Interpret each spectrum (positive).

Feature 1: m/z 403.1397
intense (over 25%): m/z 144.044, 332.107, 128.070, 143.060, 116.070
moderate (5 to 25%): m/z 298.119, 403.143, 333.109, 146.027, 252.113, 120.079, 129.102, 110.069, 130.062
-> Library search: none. Formula candidates: C19H23N4O4S+, score 0.18. By mass alone: 116.070 C5H10NO2+. Observed at 5.4 min.

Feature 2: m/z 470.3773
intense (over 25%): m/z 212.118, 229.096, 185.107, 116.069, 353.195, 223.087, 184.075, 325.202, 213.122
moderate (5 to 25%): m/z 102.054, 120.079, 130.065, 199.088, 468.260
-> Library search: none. No formula scored well. By mass alone: 116.069 C5H10NO2+, 102.054 C4H8NO2+. Observed at 5.4 min.

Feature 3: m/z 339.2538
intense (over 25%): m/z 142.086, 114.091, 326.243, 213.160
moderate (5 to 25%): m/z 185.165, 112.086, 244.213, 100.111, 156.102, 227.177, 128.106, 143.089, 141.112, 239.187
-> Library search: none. No formula scored well. By mass alone: 100.111 C6H14N+. Observed at 5.4 min.

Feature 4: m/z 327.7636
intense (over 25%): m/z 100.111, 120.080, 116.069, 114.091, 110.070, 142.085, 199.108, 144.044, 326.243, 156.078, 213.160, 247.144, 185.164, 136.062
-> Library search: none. No formula scored well. By mass alone: 116.069 C5H10NO2+, 100.111 C6H14N+. Observed at 5.4 min.

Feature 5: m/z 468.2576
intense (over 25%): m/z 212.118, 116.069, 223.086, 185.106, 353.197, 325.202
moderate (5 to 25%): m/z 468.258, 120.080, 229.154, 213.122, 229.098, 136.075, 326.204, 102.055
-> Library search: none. No formula scored well. By mass alone: 116.069 C5H10NO2+, 102.055 C4H8NO2+. Observed at 5.4 min.

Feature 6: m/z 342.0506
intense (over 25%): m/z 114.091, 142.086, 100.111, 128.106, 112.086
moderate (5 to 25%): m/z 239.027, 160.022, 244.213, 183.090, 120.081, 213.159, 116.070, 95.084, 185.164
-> Tentative composition C16H12N3O4S+. A better scan would help confirm this. Observed at 5.5 min.

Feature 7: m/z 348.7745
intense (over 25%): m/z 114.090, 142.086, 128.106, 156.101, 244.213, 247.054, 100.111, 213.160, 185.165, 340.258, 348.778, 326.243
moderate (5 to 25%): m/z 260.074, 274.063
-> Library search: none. No formula scored well. By mass alone: 100.111 C6H14N+. Observed at 5.5 min.

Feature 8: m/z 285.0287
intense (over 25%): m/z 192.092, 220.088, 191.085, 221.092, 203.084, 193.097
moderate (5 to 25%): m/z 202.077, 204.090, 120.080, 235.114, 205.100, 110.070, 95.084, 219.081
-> Probably not a sample metabolite as such: calcium adduct ion, CaC10H14N2O3Cl+. Observed at 5.5 min.

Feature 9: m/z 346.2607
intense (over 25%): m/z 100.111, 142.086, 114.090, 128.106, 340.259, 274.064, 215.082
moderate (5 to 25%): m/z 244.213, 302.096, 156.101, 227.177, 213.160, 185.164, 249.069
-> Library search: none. No formula scored well. By mass alone: 100.111 C6H14N+. Observed at 5.6 min.

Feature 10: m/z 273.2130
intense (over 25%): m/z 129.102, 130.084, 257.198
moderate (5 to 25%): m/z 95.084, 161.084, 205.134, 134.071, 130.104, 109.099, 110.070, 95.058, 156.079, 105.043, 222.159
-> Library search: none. Formula candidates: C14H29N2O3+, score 0.10. Observed at 5.6 min.

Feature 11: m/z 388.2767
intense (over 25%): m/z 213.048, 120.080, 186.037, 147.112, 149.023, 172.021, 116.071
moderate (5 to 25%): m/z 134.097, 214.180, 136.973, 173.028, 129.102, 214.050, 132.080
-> C19H38N3O5+; most likely C19H37N3O5 as [M+H]+. No structure assigned. A better scan would help confirm this. Observed at 5.6 min.
Assigned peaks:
  116.071 C5H10NO2+
  120.080 C8H10N+
  132.080 C9H10N+
  134.097 C9H12N+
  147.112 C6H15N2O2+
  149.023 C8H5O3+
  172.021 C6H6NO5+
  186.037 C7H8NO5+
  214.180 C12H24NO2+
Candidates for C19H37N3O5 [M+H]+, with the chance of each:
  CCCCCC(O)CC(=O)NC(C(=O)NC(CCCCN)C(=O)O)C(C)C (in silico), p=14%
  something else, p=86%

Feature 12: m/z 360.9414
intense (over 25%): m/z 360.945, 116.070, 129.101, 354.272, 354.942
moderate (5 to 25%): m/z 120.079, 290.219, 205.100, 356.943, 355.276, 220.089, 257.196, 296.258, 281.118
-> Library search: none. No formula scored well. By mass alone: 116.070 C5H10NO2+. Observed at 5.6 min.

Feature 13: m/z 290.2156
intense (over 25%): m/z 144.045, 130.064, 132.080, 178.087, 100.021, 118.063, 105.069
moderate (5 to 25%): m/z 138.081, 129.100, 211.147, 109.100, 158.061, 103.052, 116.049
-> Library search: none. No formula scored well. Observed at 5.6 min.

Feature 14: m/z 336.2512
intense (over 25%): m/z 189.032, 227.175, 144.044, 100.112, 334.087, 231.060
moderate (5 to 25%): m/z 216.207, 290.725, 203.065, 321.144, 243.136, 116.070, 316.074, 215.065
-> Tentative composition C20H34NO3+. Some main peaks are unassigned, so the spectrum may be mixed. Observed at 5.6 min.

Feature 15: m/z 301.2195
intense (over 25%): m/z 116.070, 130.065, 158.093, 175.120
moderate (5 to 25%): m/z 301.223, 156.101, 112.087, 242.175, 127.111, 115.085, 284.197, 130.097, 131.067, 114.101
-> Tentative composition C14H29N4O3+. A better scan would help confirm this. Observed at 5.6 min.
Assigned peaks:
  112.087 C5H10N3+
  114.101 C5H12N3+
  115.085 C5H11N2O+
  116.070 C5H10NO2+
  127.111 C8H15O+
  130.065 C9H8N+
  130.097 C5H12N3O+
  156.101 C8H14NO2+
  158.093 C6H12N3O2+
  242.175 C13H24NO3+
  284.197 C14H26N3O3+
  301.223 precursor

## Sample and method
Organism: Photorhabdus or Xenorhabdus
MS platform: impact
Preparation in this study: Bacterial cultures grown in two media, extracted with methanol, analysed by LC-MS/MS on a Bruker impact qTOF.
Material: bacterial culture extract
Method: Bruker impact qTOF LC-MS/MS
Extract: methanol
Study: PhotoXeno Thai screen
